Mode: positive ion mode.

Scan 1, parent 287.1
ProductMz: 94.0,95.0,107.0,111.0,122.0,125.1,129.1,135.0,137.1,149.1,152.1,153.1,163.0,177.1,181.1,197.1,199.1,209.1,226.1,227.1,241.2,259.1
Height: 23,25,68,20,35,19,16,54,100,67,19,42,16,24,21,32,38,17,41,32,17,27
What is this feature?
Assigned ions: 259.1 C15H15O4+, 137.1 C8H9O2+, 135.0 C8H7O2+. Likely formula C16H14O5 ([M+H]+, ion C16H15O5+). Retention 1.9 min.

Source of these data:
MS platform: Maxis II HD Bruker q-TOF
This injection: run type: standard
Dataset: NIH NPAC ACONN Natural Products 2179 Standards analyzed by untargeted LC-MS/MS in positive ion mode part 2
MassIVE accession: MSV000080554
